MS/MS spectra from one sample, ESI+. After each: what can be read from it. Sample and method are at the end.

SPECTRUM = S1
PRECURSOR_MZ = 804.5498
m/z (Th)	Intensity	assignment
184.072	999
146.982	524
804.552	196	C46H79NO8P+ (precursor)
625.515	165
749.510	155	C43H74O8P+
621.486	150
745.477	125	C43H70O8P+
622.489	72
747.492	63	C43H72O8P+
86.097	59
185.076	54
603.536	54	C39H71O4+
623.502	53
599.504	51	C39H67O4+
550.351	43	C27H53NO8P+
746.481	43
661.468	41
626.518	37
782.570	36
662.472	31
537.344	27
601.519	26
600.502	25
341.124	24
750.511	24
222.087	23
354.129	23
125.000	21
Probably PC 38:7, C46H78NO8P, as [M+H]+. tR 9.7 min.

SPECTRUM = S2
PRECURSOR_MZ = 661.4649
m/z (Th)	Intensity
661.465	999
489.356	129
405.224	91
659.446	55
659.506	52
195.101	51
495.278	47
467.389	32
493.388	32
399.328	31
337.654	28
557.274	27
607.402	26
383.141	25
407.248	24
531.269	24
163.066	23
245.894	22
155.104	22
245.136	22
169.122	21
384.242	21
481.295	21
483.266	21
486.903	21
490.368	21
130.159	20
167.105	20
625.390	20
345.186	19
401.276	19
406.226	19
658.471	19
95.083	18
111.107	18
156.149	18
Tentative composition C37H66NaO8+. tR 10.4 min.

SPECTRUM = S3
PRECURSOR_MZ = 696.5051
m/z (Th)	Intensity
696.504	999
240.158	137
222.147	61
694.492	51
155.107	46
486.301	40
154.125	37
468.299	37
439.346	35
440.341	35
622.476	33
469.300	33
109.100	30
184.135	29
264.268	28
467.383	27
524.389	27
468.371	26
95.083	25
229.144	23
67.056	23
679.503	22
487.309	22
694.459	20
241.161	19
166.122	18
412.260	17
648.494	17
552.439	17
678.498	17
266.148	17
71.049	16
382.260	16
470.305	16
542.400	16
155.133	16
Tentative composition C39H70NO9+. This scan alone may not settle the call. tR 10.4 min.

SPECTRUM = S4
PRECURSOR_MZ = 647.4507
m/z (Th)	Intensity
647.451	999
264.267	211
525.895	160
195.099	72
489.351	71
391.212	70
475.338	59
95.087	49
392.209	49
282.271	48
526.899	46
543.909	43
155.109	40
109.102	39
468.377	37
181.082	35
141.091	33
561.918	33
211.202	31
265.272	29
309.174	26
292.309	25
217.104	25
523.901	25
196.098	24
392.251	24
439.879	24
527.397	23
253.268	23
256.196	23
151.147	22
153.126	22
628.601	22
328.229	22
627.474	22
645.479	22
Fragments with one fitting formula: 151.147 C11H19+, 141.091 C8H13O2+, 109.102 C8H13+. Formula: undetermined. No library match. tR 10.4 min.

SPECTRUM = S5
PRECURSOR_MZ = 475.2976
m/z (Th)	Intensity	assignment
307.109	999	C16H20O4P+
251.047	920
363.172	886	C20H28O4P+
364.177	238
308.115	234
362.229	183
419.230	112
309.115	108
288.232	106
356.938	104
160.116	89
363.239	76
398.950	70
286.875	67
71.074	66
420.245	64
91.054	60	C7H7+
361.275	60
123.079	59
252.055	59
473.350	57
286.899	56
147.116	55	C11H15+
256.128	55
221.115	54
276.206	51
344.225	51
368.135	51
169.089	50
328.909	50
364.244	50
167.969	49
272.920	49
250.106	48
144.942	46
196.103	46
Tentatively bis(2,4-ditert-butylphenyl) hydrogen phosphate, CC(C)(C)c1ccc(OP(=O)(O)Oc2ccc(C(C)(C)C)cc2C(C)(C)C)c(C(C)(C)C)c1 (C28H43O4P, [M+H]+). Likely class: Organic phosphoric acids and derivatives. tR 10.3 min.
Possible structures for C28H43O4P [M+H]+ (probability): bis(2,4-ditert-butylphenyl) hydrogen phosphate, CC(C)(C)c1ccc(OP(=O)(O)Oc2ccc(C(C)(C)C)cc2C(C)(C)C)c(C(C)(C)C)c1 0.67; other 0.33

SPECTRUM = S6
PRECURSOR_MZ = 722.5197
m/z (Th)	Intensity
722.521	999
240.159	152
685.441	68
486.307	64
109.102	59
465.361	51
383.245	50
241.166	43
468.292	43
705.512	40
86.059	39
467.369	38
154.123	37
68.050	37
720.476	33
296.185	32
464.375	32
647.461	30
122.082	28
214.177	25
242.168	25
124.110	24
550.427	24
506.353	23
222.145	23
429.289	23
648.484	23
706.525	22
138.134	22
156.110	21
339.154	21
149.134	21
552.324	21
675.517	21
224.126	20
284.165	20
Fragments with one fitting formula: 154.123 C9H16NO+, 86.059 C4H8NO+, 68.050 C4H6N+. Formula: undetermined. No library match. tR 10.4 min.

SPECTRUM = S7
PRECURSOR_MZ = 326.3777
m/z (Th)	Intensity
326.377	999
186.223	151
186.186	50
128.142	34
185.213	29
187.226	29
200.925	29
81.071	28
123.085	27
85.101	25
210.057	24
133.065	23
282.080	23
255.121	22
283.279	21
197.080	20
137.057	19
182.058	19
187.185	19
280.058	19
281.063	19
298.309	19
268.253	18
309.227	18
Tentative composition C22H48N+. tR 10.1 min.

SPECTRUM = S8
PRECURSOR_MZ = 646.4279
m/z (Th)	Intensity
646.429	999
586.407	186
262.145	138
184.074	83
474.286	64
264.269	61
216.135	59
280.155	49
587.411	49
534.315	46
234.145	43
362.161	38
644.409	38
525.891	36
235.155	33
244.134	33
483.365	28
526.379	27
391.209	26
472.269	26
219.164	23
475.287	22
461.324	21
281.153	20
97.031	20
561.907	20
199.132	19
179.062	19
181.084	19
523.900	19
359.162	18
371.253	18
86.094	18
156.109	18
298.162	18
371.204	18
Losses from the precursor: C2H4O2 to 586.407. Formula: undetermined. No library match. tR 9.7 min.

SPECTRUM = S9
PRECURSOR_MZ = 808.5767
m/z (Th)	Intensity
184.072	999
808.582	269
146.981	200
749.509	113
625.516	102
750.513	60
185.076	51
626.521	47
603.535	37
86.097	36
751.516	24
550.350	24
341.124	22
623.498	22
Tentatively the lipid PC 38:6 (C46H80NO8P, [M+H]+). The selected precursor is its M+2 isotope peak. tR 9.8 min.

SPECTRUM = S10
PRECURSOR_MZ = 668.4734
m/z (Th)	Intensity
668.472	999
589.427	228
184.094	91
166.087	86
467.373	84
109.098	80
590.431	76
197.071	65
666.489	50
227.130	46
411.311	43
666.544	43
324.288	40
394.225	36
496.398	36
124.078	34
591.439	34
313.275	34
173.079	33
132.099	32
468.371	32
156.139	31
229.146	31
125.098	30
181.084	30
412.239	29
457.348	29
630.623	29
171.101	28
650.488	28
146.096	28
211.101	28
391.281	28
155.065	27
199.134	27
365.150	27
Fragments with one fitting formula: 156.139 C9H18NO+, 146.096 C10H12N+. Formula: undetermined. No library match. tR 10.3 min.

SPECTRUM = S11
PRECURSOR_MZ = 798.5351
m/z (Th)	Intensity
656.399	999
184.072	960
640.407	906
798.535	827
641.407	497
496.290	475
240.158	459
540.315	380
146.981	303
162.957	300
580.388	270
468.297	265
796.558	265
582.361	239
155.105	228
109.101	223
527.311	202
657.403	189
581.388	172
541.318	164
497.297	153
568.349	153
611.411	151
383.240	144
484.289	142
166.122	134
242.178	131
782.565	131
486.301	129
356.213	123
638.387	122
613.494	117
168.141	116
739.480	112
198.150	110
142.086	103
Fragments with one fitting formula: 109.101 C8H13+. Formula: undetermined. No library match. tR 10.0 min.

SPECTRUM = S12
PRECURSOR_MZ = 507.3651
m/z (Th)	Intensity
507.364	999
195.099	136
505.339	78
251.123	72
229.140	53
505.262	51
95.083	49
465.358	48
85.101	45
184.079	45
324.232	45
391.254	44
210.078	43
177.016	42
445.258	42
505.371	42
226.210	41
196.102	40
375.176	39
Tentative composition C28H52NaO6+. tR 9.7 min.

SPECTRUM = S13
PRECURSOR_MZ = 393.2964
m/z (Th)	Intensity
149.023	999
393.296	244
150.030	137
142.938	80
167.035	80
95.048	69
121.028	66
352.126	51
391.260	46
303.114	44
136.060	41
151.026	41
Ion formula C22H42NaO4+; adduct and structure open. This scan alone may not settle the call. tR 9.8 min.

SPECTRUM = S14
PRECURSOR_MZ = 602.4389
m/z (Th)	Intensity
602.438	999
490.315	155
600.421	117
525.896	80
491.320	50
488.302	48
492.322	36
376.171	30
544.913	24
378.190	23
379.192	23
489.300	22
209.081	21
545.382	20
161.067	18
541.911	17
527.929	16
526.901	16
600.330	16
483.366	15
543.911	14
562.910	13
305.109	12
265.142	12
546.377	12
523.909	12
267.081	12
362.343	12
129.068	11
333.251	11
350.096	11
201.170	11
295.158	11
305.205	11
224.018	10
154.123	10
Tentative composition C34H61NNaO6+. tR 10.3 min.

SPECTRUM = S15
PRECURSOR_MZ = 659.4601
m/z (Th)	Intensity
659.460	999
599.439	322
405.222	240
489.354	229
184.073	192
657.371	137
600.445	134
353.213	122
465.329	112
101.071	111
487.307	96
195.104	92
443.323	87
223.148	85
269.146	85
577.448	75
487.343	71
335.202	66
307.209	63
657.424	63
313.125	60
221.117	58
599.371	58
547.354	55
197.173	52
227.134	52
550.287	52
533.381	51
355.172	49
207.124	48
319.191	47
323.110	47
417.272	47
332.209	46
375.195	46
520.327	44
Losses from the precursor: C2H4O2 to 599.439. Fragments with one fitting formula: 101.071 C4H9N2O+. Formula: undetermined. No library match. tR 10.0 min.

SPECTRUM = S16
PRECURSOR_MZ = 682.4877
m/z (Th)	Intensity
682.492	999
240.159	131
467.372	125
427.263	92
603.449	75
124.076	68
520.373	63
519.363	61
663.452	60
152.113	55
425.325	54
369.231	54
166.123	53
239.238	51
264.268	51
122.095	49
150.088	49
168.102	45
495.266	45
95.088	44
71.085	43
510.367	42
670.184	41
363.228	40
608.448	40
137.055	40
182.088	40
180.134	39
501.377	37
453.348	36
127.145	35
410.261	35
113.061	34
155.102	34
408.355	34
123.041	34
Fragments with one fitting formula: 166.123 C10H16NO+, 124.076 C7H10NO+, 71.085 C5H11+. Formula: undetermined. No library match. tR 10.4 min.

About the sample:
Acquired on: impact
Time: 72 h
Medium: Soothill artificial sputum medium
Run type: medium control
Setting: static 24-well plate, 37 C
Study: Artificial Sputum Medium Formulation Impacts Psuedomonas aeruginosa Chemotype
